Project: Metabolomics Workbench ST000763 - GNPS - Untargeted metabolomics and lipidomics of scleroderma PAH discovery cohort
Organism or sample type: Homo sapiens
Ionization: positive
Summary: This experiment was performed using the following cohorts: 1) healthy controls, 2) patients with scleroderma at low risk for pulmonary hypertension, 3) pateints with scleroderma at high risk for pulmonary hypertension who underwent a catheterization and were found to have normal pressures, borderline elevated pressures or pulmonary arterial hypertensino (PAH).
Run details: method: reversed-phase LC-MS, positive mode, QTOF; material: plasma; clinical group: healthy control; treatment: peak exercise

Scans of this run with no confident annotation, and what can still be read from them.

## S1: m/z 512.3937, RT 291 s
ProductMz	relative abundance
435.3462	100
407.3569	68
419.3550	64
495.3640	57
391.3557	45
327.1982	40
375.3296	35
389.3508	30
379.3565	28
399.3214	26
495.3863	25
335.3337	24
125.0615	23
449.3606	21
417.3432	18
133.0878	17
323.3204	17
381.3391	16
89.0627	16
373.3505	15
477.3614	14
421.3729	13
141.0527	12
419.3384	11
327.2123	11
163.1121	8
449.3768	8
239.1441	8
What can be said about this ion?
Best ion formula, uncertain: C29H54NO6+.

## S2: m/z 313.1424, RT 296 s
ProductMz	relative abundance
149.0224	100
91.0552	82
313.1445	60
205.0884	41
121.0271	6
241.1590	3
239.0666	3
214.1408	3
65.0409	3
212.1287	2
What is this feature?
Likely Benzyl butyl phthalate, CCCCOC(=O)c1ccccc1C(=O)OCc1ccccc1 or a close isomer (C19H20O4, [M+H]+). Likely class: Benzene and substituted derivatives. Estimated probability 0.81.
Peak formulas, by exact mass: m/z 91.0552 C7H7+; m/z 149.0224 C8H5O3+; m/z 313.1445 C19H21O4+ (precursor)
Candidates for C19H20O4 [M+H]+, with the chance of each: Benzyl butyl phthalate, CCCCOC(=O)c1ccccc1C(=O)OCc1ccccc1: 0.45; other: 0.55

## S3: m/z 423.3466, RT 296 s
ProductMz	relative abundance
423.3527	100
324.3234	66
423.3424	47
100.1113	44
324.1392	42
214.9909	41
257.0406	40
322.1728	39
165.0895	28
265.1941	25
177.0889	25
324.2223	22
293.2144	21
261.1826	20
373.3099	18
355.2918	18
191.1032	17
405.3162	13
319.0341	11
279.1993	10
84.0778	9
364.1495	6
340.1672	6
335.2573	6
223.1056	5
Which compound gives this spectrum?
Best ion formula, uncertain: C26H47O4+. A better scan would help confirm this.

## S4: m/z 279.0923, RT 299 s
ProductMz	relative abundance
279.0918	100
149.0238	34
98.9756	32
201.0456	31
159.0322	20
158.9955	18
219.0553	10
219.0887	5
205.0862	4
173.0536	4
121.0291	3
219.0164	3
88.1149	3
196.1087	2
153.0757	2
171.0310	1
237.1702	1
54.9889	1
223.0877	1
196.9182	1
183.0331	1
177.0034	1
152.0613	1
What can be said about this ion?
Ion formula C18H16OP+; adduct and structure open.

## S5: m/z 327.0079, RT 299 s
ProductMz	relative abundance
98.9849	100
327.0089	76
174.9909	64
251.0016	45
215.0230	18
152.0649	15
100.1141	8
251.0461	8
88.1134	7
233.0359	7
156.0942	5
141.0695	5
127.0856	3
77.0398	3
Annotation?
Ion C9H19Cl3O4P+, likely [M+H]+ of C9H18Cl3O4P; structure open.

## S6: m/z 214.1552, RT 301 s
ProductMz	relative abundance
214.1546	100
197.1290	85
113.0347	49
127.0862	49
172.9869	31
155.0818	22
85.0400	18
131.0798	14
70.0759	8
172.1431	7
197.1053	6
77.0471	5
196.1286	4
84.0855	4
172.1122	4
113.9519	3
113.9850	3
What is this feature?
Ion C10H20N3O2+, likely [M+H]+ of C10H19N3O2; structure open. Estimated probability 0.81.
Peak formulas, by exact mass: m/z 85.0400 C3H5N2O+; m/z 113.0347 C4H5N2O2+; m/z 127.0862 C6H11N2O+ loss of C4H9NO; m/z 155.0818 C7H11N2O2+ loss of C3H9N; m/z 197.1290 C10H17N2O2+ loss of NH3; m/z 214.1546 C10H20N3O2+ (precursor)

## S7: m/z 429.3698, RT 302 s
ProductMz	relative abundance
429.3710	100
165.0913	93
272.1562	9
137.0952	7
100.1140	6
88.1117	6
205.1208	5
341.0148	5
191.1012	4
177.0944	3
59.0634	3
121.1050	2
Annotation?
Ion formula C29H49O2+; adduct and structure open. A better scan would help confirm this. Estimated probability 0.96.
Peak formulas, by exact mass: m/z 137.0952 C9H13O+; m/z 165.0913 C10H13O2+; m/z 429.3710 C29H49O2+ (precursor)

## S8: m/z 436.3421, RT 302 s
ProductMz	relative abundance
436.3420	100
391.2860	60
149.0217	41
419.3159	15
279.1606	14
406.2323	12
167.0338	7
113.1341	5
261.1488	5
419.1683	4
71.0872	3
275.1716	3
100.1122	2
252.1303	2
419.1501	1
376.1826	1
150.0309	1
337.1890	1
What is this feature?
Best ion formula, uncertain: C26H46NO4+. A better scan would help confirm this. Estimated probability 0.70.
Peak formulas, by exact mass: m/z 167.0338 C8H7O4+; m/z 279.1606 C16H23O4+; m/z 391.2860 C24H39O4+ loss of C2H7N; m/z 419.3159 C26H43O4+ loss of NH3; m/z 436.3420 C26H46NO4+ (precursor)
Candidates for C26H42O4 [M+NH4]+, with the chance of each: Dinonyl phthalate, CCCCCCCCCOC(=O)c1ccccc1C(=O)OCCCCCCCCC: 0.14; Octyl decyl phthalate, CCCCCCCCCCOC(=O)c1ccccc1C(=O)OCCCCCCCC: 0.09; 1-O-heptyl 2-O-undecyl benzene-1,2-dicarboxylate, CCCCCCCCCCCOC(=O)c1ccccc1C(=O)OCCCCCCC: 0.05; 2-octadecoxycarbonylbenzoic acid, CCCCCCCCCCCCCCCCCCOC(=O)c1ccccc1C(=O)O: 0.03; other: 0.69

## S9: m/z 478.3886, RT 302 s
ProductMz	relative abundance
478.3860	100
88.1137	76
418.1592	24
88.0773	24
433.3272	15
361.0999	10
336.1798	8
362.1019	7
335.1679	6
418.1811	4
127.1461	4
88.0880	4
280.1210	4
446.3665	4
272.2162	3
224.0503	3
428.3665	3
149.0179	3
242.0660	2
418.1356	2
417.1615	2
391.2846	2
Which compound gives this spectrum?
Best ion formula, uncertain: C29H52NO4+. A better scan would help confirm this. Much of the strong signal is not assigned to this ion.

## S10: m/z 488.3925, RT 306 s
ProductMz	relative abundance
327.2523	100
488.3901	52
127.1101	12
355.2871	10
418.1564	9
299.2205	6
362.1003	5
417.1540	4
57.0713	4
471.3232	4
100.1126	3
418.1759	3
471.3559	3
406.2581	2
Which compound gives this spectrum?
Ranked ion formulas (unconfirmed): C27H54NO6+ 0.42.

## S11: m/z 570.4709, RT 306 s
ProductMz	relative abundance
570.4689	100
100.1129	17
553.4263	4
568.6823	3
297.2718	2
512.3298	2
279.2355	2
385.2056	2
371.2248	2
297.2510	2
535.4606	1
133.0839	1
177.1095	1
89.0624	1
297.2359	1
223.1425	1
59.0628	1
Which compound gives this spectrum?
Best ion formula, uncertain: C33H64NO6+. This spectrum alone may not be enough to confirm it. Estimated probability 0.56.
Peak formulas, by exact mass: m/z 100.1129 C6H14N+; m/z 570.4689 C33H64NO6+ (precursor)
Candidates for C33H63NO6 [M+H]+, with the chance of each: CC(C)CCCCCCCCCCC(CC(=O)NCC(=O)O)OC(=O)CC(O)CCCCCCCCCC(C)C (in silico): 0.11; other: 0.89

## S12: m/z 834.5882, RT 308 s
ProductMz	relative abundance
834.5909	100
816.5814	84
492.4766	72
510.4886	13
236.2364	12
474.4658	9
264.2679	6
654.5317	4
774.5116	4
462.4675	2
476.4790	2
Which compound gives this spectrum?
Tentatively the lipid Hex2Cer 32:1;O2 (C44H83NO13, [M+H]+). Estimated probability 0.57.
Peak formulas, by exact mass: m/z 236.2364 C16H30N+; m/z 264.2679 C18H34N+; m/z 474.4658 C32H60NO+; m/z 492.4766 C32H62NO2+; m/z 510.4886 C32H64NO3+; m/z 654.5317 C38H72NO7+; m/z 816.5814 C44H82NO12+ loss of H2O; m/z 834.5909 C44H84NO13+ (precursor)

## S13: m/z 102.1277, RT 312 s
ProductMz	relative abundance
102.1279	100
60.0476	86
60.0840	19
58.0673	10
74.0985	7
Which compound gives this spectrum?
Best ion formula, uncertain: C6H16N+.

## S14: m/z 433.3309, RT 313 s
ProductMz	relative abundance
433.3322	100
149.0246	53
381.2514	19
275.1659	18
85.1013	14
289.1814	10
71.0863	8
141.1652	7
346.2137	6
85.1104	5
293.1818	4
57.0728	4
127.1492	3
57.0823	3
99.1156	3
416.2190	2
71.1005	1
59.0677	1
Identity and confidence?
Ion formula C27H45O4+; adduct and structure open. A better scan would help confirm this.

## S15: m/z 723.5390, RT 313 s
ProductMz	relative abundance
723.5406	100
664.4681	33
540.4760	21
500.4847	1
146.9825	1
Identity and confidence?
Tentatively the lipid SM 34:2;O2 (C39H77N2O6P, [M+Na]+). Estimated probability 0.55.
Peak formulas, by exact mass: m/z 664.4681 C36H68NNaO6P+ loss of C3H9N; m/z 723.5406 C39H77N2NaO6P+ (precursor)

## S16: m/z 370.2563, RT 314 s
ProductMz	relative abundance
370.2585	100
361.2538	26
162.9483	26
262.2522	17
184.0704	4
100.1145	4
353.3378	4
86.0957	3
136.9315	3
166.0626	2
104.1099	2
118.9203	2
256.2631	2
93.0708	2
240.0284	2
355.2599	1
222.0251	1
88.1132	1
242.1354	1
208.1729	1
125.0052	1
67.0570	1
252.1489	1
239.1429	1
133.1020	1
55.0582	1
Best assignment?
Small ions: 93.0708 C7H9+, 86.0957 C5H12N+.

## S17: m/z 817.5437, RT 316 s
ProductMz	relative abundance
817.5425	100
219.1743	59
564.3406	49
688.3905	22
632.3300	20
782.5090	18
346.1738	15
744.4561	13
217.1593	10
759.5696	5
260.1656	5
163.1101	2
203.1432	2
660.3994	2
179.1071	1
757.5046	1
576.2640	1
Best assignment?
Ion C48H73N4O7+, likely [M+NH4]+ of C48H69N3O7; structure open. Likely class: Benzene and substituted derivatives. Estimated probability 0.74.
Peak formulas, by exact mass: m/z 217.1593 C15H21O+; m/z 219.1743 C15H23O+; m/z 260.1656 C16H22NO2+; m/z 564.3406 C33H46N3O5+; m/z 632.3300 C36H46N3O7+; m/z 744.4561 C44H62N3O7+ loss of C4H11N; m/z 782.5090 C48H68N3O6+ loss of H2O + NH3; m/z 817.5425 C48H73N4O7+ (precursor)
Candidates for C48H69N3O7 [M+NH4]+, with the chance of each: CC(C)(C)c1cc(Cn2c(=O)n(Cc3cc(C(C)(C)C)c(O)c(C(C)(C)C)c3)c(=O)n(C(O)c3cc(C(C)(C)C)c(O)c(C(C)(C)C)c3)c2=O)cc(C(C)(C)C)c1O (in silico): 0.12; CC(C)(C)c1cc(Cn2c(=O)n(Cc3cc(C(C)(C)C)c(O)c(C(C)(C)C)c3)c(=O)n(Cc3cc(C(C)(C)C)c(O)c(C(C)(C)CO)c3)c2=O)cc(C(C)(C)C)c1O (in silico): 0.04; other: 0.84

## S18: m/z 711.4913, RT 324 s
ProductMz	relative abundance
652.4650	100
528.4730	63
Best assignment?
Best ion formula, uncertain: C42H67N2O7+. This ion alone may not settle the call.

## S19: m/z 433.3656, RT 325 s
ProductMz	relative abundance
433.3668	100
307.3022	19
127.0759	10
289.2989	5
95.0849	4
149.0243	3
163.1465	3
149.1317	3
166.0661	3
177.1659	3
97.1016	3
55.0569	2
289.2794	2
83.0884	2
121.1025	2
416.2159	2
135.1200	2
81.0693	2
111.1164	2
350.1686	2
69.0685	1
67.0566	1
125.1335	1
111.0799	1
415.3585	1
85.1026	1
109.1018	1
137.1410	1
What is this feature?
Small ions: 127.0759 C7H11O2+, 125.1335 C9H17+, 111.1164 C8H15+, 109.1018 C8H13+, 97.1016 C7H13+, 81.0693 C6H9+.
